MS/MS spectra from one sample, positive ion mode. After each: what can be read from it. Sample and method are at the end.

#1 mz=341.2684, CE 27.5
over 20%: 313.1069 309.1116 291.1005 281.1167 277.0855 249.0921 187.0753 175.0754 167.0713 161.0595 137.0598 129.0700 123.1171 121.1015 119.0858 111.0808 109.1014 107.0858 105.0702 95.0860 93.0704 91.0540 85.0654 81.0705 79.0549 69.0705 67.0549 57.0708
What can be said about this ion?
Ion C20H37O4+, likely [M+H]+ of C20H36O4; structure open.
Peak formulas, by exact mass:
57.0708 C4H9+
67.0549 C5H7+
69.0705 C5H9+
79.0549 C6H7+
81.0705 C6H9+
85.0654 C5H9O+
91.0540 C7H7+
93.0704 C7H9+
95.0860 C7H11+
105.0702 C8H9+
107.0858 C8H11+
109.1014 C8H13+
111.0808 C7H11O+
119.0858 C9H11+
121.1015 C9H13+
123.1171 C9H15+
129.0700 C10H9+
137.0598 C8H9O2+
167.0713 C9H11O3+

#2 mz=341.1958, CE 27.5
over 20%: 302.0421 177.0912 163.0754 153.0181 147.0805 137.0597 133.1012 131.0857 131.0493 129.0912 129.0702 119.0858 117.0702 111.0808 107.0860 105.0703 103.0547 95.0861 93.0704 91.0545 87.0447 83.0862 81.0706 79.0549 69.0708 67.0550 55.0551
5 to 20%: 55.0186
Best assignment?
Tentative composition C18H29O6+.
Peak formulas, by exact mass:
55.0186 C3H3O+
55.0551 C4H7+
67.0550 C5H7+
69.0708 C5H9+
79.0549 C6H7+
81.0706 C6H9+
83.0862 C6H11+
87.0447 C4H7O2+
91.0545 C7H7+
93.0704 C7H9+
95.0861 C7H11+
103.0547 C8H7+
105.0703 C8H9+
107.0860 C8H11+
111.0808 C7H11O+
117.0702 C9H9+
119.0858 C9H11+
129.0702 C10H9+
129.0912 C7H13O2+
131.0493 C9H7O+
131.0857 C10H11+
133.1012 C10H13+
137.0597 C8H9O2+
147.0805 C10H11O+
153.0181 C7H5O4+
163.0754 C10H11O2+
177.0912 C11H13O2+

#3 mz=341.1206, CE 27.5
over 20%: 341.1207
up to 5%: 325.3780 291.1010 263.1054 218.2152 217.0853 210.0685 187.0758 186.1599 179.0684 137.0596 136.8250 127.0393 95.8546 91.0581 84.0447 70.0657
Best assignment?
Mass differences fit C6H10O5 to 179.0684. Small ions: 127.0393 C6H7O3+, 84.0447 C4H6NO+. No confident formula. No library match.

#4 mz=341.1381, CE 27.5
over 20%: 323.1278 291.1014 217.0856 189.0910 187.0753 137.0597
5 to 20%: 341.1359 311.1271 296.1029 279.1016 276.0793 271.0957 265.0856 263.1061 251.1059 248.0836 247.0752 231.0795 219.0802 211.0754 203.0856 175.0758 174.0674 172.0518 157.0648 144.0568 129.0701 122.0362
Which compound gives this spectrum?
Likely pinoresinol, COc1cc(C2OCC3C(c4ccc(O)c(OC)c4)OCC23)ccc1O (C20H22O6, [M+H-H2O]+).
Candidates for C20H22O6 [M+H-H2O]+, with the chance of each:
0.70 pinoresinol, COc1cc(C2OCC3C(c4ccc(O)c(OC)c4)OCC23)ccc1O
0.08 COc1cc(C2c3cc(O)c(OC)cc3CC3C(O)OCC23)ccc1O
0.07 COc1cc(C2c3cc(O)c(OC)cc3C(O)C3COCC23)ccc1O
0.15 something else
Peak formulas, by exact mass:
122.0362 C7H6O2+•
129.0701 C10H9+
137.0597 C8H9O2+
157.0648 C11H9O+
174.0674 C11H10O2+•
175.0758 C11H11O2+
187.0753 C12H11O2+
189.0910 C12H13O2+
203.0856 C16H11+
211.0754 C14H11O2+
217.0856 C13H13O3+
219.0802 C16H11O+
247.0752 C17H11O2+ loss of C3H10O3
248.0836 C17H12O2+•
263.1061 C18H15O2+ loss of C2H6O3
265.0856 C17H13O3+ loss of C3H8O2
279.1016 C18H15O3+ loss of C2H6O2
291.1014 C19H15O3+ loss of CH6O2
311.1271 C19H19O4+ loss of CH2O
323.1278 C20H19O4+ loss of H2O
341.1359 C20H21O5+ (precursor)

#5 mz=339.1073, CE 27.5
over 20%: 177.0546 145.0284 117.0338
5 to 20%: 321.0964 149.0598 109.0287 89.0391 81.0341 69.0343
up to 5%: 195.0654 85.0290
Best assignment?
[M+H-H2O]+ of C16H20O9; a weak lead is HY-N2723, COc1cc(C=CC(=O)OCC2OC(O)C(O)C(O)C2O)ccc1O or something close to it. Likely class: Cinnamic acids and derivatives.
Candidates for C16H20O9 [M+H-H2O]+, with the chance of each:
0.19 HY-N2723, COc1cc(C=CC(=O)OCC2OC(O)C(O)C(O)C2O)ccc1O
0.14 Feruloyl Hexoside, COc1cc(C=CC(=O)OC2OC(CO)C(O)C(O)C2O)ccc1O
0.67 something else
Peak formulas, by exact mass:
69.0343 C4H5O+
81.0341 C5H5O+
85.0290 C4H5O2+
89.0391 C7H5+
109.0287 C6H5O2+
117.0338 C8H5O+
145.0284 C9H5O2+
149.0598 C9H9O2+
177.0546 C10H9O3+
321.0964 C16H17O7+ loss of H2O

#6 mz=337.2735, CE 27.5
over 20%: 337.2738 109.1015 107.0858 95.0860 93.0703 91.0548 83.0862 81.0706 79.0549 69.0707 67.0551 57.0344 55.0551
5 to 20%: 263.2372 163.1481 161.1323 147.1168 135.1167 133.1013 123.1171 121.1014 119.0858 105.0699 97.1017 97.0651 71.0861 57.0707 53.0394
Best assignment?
Probably MG 18:2, C21H38O4, as [M+H-H2O]+.
Peak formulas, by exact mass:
53.0394 C4H5+
55.0551 C4H7+
57.0344 C3H5O+
57.0707 C4H9+
67.0551 C5H7+
69.0707 C5H9+
71.0861 C5H11+
79.0549 C6H7+
81.0706 C6H9+
83.0862 C6H11+
91.0548 C7H7+
93.0703 C7H9+
95.0860 C7H11+
97.0651 C6H9O+
97.1017 C7H13+
105.0699 C8H9+
107.0858 C8H11+
109.1015 C8H13+
119.0858 C9H11+
121.1014 C9H13+
123.1171 C9H15+
133.1013 C10H13+
135.1167 C10H15+
147.1168 C11H15+
161.1323 C12H17+
163.1481 C12H19+
263.2372 C18H31O+ loss of C3H6O2
337.2738 C21H37O3+ (precursor)

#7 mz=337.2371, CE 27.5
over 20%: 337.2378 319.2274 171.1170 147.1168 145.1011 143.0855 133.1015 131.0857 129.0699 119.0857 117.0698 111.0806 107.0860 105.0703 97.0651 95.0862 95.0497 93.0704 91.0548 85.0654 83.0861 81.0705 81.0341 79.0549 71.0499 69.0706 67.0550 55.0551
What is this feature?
Ion C20H33O4+, likely [M+H]+ of C20H32O4; structure open.
Peak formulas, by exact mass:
55.0551 C4H7+
67.0550 C5H7+
69.0706 C5H9+
71.0499 C4H7O+
79.0549 C6H7+
81.0341 C5H5O+
81.0705 C6H9+
83.0861 C6H11+
85.0654 C5H9O+
91.0548 C7H7+
93.0704 C7H9+
95.0497 C6H7O+
95.0862 C7H11+
97.0651 C6H9O+
105.0703 C8H9+
107.0860 C8H11+
111.0806 C7H11O+
117.0698 C9H9+
119.0857 C9H11+
129.0699 C10H9+
131.0857 C10H11+
133.1015 C10H13+
143.0855 C11H11+
145.1011 C11H13+
147.1168 C11H15+
171.1170 C13H15+
319.2274 C20H31O3+ loss of H2O
337.2378 C20H33O4+ (precursor)

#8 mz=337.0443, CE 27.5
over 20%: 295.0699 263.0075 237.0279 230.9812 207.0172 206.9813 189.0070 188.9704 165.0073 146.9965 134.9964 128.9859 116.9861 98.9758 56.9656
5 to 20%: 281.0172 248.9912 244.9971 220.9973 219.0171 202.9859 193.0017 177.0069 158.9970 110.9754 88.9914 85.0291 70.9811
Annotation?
Reads as calcium adduct ion (CaC10H17O10+).

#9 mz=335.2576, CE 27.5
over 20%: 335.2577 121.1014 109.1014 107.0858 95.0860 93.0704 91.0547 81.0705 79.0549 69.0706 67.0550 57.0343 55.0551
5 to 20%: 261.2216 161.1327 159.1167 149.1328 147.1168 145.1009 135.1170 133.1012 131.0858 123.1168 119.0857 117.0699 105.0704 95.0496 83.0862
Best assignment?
Tentatively the lipid MG 18:3 (C21H36O4, [M+H-H2O]+).
Peak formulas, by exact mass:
55.0551 C4H7+
57.0343 C3H5O+
67.0550 C5H7+
69.0706 C5H9+
79.0549 C6H7+
81.0705 C6H9+
83.0862 C6H11+
91.0547 C7H7+
93.0704 C7H9+
95.0496 C6H7O+
95.0860 C7H11+
105.0704 C8H9+
107.0858 C8H11+
109.1014 C8H13+
117.0699 C9H9+
119.0857 C9H11+
121.1014 C9H13+
123.1168 C9H15+
131.0858 C10H11+
133.1012 C10H13+
135.1170 C10H15+
145.1009 C11H13+
147.1168 C11H15+
149.1328 C11H17+
159.1167 C12H15+
161.1327 C12H17+
261.2216 C18H29O+ loss of C3H6O2
335.2577 C21H35O3+ (precursor)

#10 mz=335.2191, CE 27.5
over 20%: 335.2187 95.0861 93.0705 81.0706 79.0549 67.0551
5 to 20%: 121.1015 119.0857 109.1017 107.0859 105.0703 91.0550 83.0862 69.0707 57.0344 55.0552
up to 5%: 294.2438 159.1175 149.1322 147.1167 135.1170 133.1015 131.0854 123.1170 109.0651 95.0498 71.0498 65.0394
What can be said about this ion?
Ion C18H32NaO4+, likely [M+Na]+ of C18H32O4; structure open.
Peak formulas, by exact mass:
55.0552 C4H7+
57.0344 C3H5O+
65.0394 C5H5+
67.0551 C5H7+
69.0707 C5H9+
71.0498 C4H7O+
79.0549 C6H7+
81.0706 C6H9+
83.0862 C6H11+
91.0550 C7H7+
93.0705 C7H9+
95.0498 C6H7O+
95.0861 C7H11+
105.0703 C8H9+
107.0859 C8H11+
109.0651 C7H9O+
109.1017 C8H13+
119.0857 C9H11+
121.1015 C9H13+
123.1170 C9H15+
131.0854 C10H11+
133.1015 C10H13+
135.1170 C10H15+
147.1167 C11H15+
149.1322 C11H17+
159.1175 C12H15+
335.2187 C18H32NaO4+ (precursor)

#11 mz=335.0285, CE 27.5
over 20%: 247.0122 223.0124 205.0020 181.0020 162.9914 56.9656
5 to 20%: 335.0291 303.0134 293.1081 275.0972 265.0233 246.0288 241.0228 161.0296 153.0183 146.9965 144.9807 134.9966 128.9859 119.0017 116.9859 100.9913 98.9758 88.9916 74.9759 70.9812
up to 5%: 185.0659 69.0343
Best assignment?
Reads as calcium adduct ion (CaC10H15O10+).

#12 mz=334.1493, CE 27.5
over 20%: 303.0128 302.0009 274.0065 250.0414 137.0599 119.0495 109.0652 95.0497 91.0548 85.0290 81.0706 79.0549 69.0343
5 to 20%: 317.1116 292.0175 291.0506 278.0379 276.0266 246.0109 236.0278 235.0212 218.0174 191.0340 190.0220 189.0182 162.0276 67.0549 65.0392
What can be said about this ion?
Small ions: 137.0599 C8H9O2+, 109.0652 C7H9O+, 95.0497 C6H7O+, 91.0548 C7H7+. Formula candidates: C14H24NO8+ 0.17. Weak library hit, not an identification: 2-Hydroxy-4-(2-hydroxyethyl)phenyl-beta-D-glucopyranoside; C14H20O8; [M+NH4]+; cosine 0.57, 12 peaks.

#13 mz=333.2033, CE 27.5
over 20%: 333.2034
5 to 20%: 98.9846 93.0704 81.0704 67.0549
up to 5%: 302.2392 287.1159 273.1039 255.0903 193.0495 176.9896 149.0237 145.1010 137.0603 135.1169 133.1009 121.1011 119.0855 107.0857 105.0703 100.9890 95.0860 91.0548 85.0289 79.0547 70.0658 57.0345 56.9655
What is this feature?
Small ions: 137.0603 C8H9O2+, 135.1169 C10H15+, 133.1009 C10H13+, 121.1011 C9H13+, 119.0855 C9H11+, 107.0857 C8H11+, 105.0703 C8H9+, 95.0860 C7H11+, 93.0704 C7H9+, 91.0548 C7H7+, 85.0289 C4H5O2+, 81.0704 C6H9+, 79.0547 C6H7+. No confident formula. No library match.

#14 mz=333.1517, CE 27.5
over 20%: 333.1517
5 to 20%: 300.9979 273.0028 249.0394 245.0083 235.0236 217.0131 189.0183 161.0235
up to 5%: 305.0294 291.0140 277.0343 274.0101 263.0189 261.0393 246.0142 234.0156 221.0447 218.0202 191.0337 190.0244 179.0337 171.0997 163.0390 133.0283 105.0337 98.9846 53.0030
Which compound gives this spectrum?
Mass differences fit C6H10O5 to 171.0997. No confident formula. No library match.

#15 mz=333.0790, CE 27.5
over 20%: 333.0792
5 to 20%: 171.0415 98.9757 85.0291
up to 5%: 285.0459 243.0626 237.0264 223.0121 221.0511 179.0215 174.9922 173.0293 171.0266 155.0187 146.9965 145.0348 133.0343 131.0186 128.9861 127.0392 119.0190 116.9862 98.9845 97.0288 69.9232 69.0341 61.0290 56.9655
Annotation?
Tentative composition C11H18NaO10+.

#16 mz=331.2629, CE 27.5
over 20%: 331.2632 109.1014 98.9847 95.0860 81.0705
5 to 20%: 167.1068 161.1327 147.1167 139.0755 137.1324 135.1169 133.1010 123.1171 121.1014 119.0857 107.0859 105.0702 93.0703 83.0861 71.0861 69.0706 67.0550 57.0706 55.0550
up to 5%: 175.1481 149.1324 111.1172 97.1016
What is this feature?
Ion C22H35O2+, likely [M+H]+ of C22H34O2; structure open.
Candidates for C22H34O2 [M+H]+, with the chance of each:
0.27 CC1(C)CCCC2(C)C1CCC1(CC1)C2CCC=C1CCOC1=O
0.17 CC1COC(=O)C1=CCC1C2(CCC3C(C)(C)CCCC31C)CC2
0.14 CC1CC(O)=CC2=C1C1(C)CCC3C(C)(C)CCCC3(C)C1CO2
0.03 CCC1CCC2C3CCC4CC(C(=O)O)=CCC4(C)C3CCC12C
0.39 something else
Peak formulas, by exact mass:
55.0550 C4H7+
57.0706 C4H9+
67.0550 C5H7+
69.0706 C5H9+
71.0861 C5H11+
81.0705 C6H9+
83.0861 C6H11+
93.0703 C7H9+
95.0860 C7H11+
97.1016 C7H13+
105.0702 C8H9+
107.0859 C8H11+
109.1014 C8H13+
111.1172 C8H15+
119.0857 C9H11+
121.1014 C9H13+
123.1171 C9H15+
133.1010 C10H13+
135.1169 C10H15+
137.1324 C10H17+
139.0755 C8H11O2+
147.1167 C11H15+
149.1324 C11H17+
161.1327 C12H17+
167.1068 C10H15O2+
175.1481 C13H19+
331.2632 C22H35O2+ (precursor)

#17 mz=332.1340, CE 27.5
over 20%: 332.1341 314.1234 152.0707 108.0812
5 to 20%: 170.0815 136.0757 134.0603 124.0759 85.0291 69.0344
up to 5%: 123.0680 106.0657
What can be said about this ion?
[M+H]+ of C14H21NO8; a weak lead is Pyridoxine + O-Hex, Cc1ncc(COC2OC(CO)C(O)C(O)C2O)c(CO)c1O or something close to it.
Candidates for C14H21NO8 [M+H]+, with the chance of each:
0.24 Pyridoxine + O-Hex, Cc1ncc(COC2OC(CO)C(O)C(O)C2O)c(CO)c1O
0.06 Cc1ncc(COCC2OC(O)C(O)C(O)C2O)c(CO)c1O
0.04 Cc1ncc(COC2(CO)OC(CO)C(O)C2O)c(CO)c1O
0.66 something else
Peak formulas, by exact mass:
69.0344 C4H5O+
85.0291 C4H5O2+
106.0657 C7H8N+
108.0812 C7H10N+
124.0759 C7H10NO+
134.0603 C8H8NO+
136.0757 C8H10NO+
152.0707 C8H10NO2+
170.0815 C8H12NO3+
314.1234 C14H20NO7+ loss of H2O
332.1341 C14H22NO8+ (precursor)

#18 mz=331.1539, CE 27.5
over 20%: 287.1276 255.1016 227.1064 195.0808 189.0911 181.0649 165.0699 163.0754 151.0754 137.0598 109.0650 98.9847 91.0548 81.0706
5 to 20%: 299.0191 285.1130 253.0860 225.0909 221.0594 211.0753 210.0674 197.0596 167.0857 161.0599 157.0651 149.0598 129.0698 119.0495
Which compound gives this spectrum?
Ion C19H23O5+, likely [M+H]+ of C19H22O5; structure open.
Peak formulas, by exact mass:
81.0706 C6H9+
91.0548 C7H7+
109.0650 C7H9O+
119.0495 C8H7O+
129.0698 C10H9+
137.0598 C8H9O2+
149.0598 C9H9O2+
151.0754 C9H11O2+
157.0651 C11H9O+
161.0599 C10H9O2+
163.0754 C10H11O2+
165.0699 C13H9+
167.0857 C13H11+
181.0649 C13H9O+
189.0911 C12H13O2+
195.0808 C14H11O+
197.0596 C13H9O2+
210.0674 C14H10O2+•
211.0753 C14H11O2+
225.0909 C15H13O2+
227.1064 C15H15O2+
253.0860 C16H13O3+ loss of C3H10O2
255.1016 C16H15O3+ loss of C3H8O2
285.1130 C17H17O4+ loss of C2H6O
287.1276 C17H19O4+ loss of C2H4O

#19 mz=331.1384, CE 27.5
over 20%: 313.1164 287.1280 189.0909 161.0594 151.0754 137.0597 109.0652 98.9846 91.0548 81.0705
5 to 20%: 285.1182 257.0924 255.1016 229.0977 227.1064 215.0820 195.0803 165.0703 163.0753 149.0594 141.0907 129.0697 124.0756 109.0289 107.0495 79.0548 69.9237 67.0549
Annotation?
Mass differences fit C6H12O6 to 151.0754. Small ions: 165.0703 C13H9+, 141.0907 C8H13O2+, 129.0697 C10H9+, 124.0756 C7H10NO+, 109.0652 C7H9O+, 109.0289 C6H5O2+, 107.0495 C7H7O+, 91.0548 C7H7+, 79.0548 C6H7+. No confident formula. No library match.

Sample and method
Study organism: Triadica sebifera
MS platform: Q Exactive
Dataset: Reference metabolome of Triadica sebifera, several tissues, redundant spectra removed
